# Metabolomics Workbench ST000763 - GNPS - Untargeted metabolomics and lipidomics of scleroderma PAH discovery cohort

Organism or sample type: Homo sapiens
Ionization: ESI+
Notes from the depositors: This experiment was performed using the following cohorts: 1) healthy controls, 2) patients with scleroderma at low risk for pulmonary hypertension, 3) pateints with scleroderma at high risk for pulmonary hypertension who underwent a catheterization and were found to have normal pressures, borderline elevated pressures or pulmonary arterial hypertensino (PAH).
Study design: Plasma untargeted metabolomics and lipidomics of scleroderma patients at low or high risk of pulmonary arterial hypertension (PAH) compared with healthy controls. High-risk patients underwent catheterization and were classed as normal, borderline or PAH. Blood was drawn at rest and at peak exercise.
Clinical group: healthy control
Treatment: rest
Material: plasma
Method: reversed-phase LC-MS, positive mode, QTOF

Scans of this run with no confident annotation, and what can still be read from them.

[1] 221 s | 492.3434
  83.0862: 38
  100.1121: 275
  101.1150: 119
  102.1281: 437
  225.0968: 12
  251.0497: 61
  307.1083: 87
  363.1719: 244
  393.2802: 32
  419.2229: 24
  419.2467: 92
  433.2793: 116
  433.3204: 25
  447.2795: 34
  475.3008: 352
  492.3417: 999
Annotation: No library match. No formula scored well. Small ions: 102.1281 C6H16N+, 100.1121 C6H14N+, 83.0862 C6H11+.

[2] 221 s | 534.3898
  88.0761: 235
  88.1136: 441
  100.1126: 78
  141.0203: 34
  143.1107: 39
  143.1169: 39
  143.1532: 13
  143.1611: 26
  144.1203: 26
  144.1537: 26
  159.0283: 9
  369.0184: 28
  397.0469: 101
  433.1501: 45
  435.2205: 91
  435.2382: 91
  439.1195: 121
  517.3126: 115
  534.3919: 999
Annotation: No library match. No formula scored well. Small ions: 100.1126 C6H14N+, 88.0761 C4H10NO+.

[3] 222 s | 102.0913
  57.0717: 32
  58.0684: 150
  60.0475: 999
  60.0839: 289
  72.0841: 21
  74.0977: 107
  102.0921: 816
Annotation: Tentative composition C5H12NO+.

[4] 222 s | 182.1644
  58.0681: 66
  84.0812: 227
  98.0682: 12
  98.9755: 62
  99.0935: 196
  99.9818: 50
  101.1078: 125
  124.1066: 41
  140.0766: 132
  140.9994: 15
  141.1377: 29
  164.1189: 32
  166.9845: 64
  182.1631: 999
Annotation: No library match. No formula scored well. Small ions: 101.1078 C5H13N2+, 84.0812 C5H10N+. Often a marker: 84.0812 (lysine or pipecolate immonium); isomers are possible.

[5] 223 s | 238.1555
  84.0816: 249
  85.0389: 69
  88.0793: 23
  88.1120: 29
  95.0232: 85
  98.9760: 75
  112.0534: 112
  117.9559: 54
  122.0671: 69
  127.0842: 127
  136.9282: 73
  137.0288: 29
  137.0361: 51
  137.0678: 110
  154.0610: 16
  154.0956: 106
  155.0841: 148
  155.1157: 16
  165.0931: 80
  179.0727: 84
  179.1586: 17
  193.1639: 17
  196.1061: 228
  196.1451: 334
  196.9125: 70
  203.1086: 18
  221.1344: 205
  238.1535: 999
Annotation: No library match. No formula scored well. Mass differences fit C2H2O to 196.1451. Small ions: 95.0232 C4H3N2O+, 88.1120 C5H14N+, 85.0389 C3H5N2O+, 84.0816 C5H10N+. Often a marker: 84.0816 (lysine or pipecolate immonium); isomers are possible.

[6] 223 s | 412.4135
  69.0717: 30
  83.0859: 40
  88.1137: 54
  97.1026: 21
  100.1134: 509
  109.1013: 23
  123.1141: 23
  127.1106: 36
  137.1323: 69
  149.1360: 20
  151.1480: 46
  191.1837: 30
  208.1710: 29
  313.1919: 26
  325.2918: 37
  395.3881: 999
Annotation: C26H54NO2+; most likely C26H50O2 as [M+NH4]+. No structure assigned. A better scan would help confirm this.
Annotated peaks: 395.3881 C26H51O2+ (NH3 lost); 151.1480 C11H19+; 137.1323 C10H17+; 83.0859 C6H11+

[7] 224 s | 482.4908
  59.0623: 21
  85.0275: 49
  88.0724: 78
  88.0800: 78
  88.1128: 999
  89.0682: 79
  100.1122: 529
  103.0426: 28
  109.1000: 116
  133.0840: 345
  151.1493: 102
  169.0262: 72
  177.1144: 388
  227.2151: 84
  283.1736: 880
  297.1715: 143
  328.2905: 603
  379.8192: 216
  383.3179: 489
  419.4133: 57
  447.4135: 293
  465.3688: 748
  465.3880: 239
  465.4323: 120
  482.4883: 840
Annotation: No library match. No formula scored well. Small ions: 100.1122 C6H14N+, 88.1128 C5H14N+.

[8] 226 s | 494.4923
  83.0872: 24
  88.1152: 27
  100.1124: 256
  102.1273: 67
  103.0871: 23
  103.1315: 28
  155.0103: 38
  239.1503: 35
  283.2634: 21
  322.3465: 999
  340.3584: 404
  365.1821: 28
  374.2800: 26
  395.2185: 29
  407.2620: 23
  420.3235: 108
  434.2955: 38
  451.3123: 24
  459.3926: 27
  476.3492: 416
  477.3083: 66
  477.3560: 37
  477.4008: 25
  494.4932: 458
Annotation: Tentative composition C32H64NO2+.
Annotated peaks: 494.4932 C32H64NO2+ (precursor); 340.3584 C22H46NO+ (C10H18O lost); 322.3465 C22H44N+ (C10H20O2 lost); 102.1273 C6H16N+; 100.1124 C6H14N+
